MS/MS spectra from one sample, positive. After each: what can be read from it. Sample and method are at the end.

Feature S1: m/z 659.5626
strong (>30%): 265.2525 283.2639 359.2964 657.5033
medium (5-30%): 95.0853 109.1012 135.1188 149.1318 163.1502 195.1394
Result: Likely formula C42H74O5 ([M+H]+, ion C42H75O5+). (p = 0.82). It comes off at 11.3 min.
Peak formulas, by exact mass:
  95.0853 C7H11+
  109.1012 C8H13+
  135.1188 C10H15+
  149.1318 C11H17+
  163.1502 C12H19+
  195.1394 C12H19O2+
  265.2525 C18H33O+
  283.2639 C18H35O2+
  359.2964 C24H39O2+

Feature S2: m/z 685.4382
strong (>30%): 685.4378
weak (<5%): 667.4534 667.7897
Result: Composition C42H63NaO4P+; not identified further. This ion alone may not settle the call. It comes off at 11.9 min.

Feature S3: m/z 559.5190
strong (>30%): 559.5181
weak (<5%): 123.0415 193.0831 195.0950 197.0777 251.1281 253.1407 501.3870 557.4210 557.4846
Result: Composition C34H68N2NaO2+; not identified further. This ion alone may not settle the call. It comes off at 12.0 min.

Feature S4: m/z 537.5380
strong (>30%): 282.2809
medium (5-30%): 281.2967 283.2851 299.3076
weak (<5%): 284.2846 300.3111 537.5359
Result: [M+H]+ of C34H68N2O2; a weak lead is N-[2-(hexadecanoylamino)ethyl]hexadecanamide, CCCCCCCCCCCCCCCC(=O)NCCNC(=O)CCCCCCCCCCCCCCC or something close to it. (p = 0.68). It comes off at 12.0 min.
Peak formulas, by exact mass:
  281.2967 C18H37N2+
  282.2809 C18H36NO+
  299.3076 C18H39N2O+
  537.5359 C34H69N2O2+ (precursor)
Ranked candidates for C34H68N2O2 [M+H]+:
  0.68 N-[2-(hexadecanoylamino)ethyl]hexadecanamide, CCCCCCCCCCCCCCCC(=O)NCCNC(=O)CCCCCCCCCCCCCCC
  0.32 none of these

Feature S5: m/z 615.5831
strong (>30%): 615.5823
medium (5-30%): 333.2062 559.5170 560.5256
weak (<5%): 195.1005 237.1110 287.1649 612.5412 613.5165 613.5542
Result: Likely inorganic or metal-containing ion. This scan alone may not settle the call. (p = 0.76). It comes off at 12.0 min.

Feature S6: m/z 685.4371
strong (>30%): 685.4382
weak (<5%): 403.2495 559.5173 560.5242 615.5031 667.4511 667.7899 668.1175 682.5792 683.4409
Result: Ion formula probably C42H63NaO4P+. This ion alone may not settle the call. It comes off at 12.1 min.

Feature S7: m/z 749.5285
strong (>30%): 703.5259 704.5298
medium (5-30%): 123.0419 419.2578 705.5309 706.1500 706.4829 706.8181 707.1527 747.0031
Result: Formula candidates: C42H73N2O9+ (score 0.09, explains 62%). Precursor loses CH2O2 to 703.5259. It comes off at 12.6 min.

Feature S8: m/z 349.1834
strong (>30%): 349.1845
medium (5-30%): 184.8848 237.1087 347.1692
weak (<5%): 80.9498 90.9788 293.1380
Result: Formula candidates: C14H30NaO8+ (score 0.16, explains 72%). It comes off at 13.1 min.

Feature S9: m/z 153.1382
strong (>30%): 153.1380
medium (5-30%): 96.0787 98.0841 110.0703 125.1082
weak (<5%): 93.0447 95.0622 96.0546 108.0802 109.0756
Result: Ion formula probably C9H17N2+. (p = 0.82). It comes off at 13.1 min.
Peak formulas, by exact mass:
  95.0622 C5H7N2+ loss of C4H10
  108.0802 C7H10N+ loss of C2H7N
  109.0756 C6H9N2+ loss of C3H8
  125.1082 C7H13N2+ loss of C2H4
  153.1380 C9H17N2+ (precursor)

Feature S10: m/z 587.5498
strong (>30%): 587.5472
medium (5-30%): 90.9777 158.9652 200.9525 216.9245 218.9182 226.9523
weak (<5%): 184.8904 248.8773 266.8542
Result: Likely inorganic or metal-containing ion. (p = 0.80). It comes off at 13.1 min.

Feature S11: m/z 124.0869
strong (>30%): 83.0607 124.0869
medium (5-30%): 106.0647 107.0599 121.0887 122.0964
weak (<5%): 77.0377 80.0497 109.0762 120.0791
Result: Composition C6H10N3+; not identified further. It comes off at 13.2 min.

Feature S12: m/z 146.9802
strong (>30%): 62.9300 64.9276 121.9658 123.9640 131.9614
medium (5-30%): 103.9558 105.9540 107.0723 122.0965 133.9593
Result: Likely inorganic or metal-containing ion. (p = 0.80). It comes off at 13.2 min.

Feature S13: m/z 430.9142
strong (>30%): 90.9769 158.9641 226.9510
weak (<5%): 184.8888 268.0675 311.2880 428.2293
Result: Likely inorganic or metal-containing ion. (p = 0.80). It comes off at 13.2 min.

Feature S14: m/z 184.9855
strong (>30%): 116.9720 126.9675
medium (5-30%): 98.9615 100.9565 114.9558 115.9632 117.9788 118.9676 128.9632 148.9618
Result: Likely inorganic or metal-containing ion. (p = 0.80). It comes off at 13.2 min.

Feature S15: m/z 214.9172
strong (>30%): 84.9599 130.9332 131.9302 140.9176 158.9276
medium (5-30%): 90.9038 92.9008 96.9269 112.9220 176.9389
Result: Likely inorganic or metal-containing ion. (p = 0.80). It comes off at 13.3 min.

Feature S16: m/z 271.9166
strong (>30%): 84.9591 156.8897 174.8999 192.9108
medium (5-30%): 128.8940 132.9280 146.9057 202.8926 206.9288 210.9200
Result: Likely inorganic or metal-containing ion. (p = 0.80). It comes off at 13.4 min.

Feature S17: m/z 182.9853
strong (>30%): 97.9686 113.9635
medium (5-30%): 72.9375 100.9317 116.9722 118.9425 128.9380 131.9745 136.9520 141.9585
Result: Likely inorganic or metal-containing ion. (p = 0.80). It comes off at 13.5 min.

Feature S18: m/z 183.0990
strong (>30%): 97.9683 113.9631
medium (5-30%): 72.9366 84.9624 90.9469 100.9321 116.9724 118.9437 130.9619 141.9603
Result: Likely inorganic or metal-containing ion. (p = 0.80). It comes off at 13.7 min.

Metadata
Source: Homo sapiens
Instrument: maXis
Preparation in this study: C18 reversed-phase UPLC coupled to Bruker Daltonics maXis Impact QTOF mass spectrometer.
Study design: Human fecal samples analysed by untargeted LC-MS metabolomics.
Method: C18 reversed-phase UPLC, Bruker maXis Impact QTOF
Material: feces
Study: ONR - Human- QTOF
Keywords: human, fecal
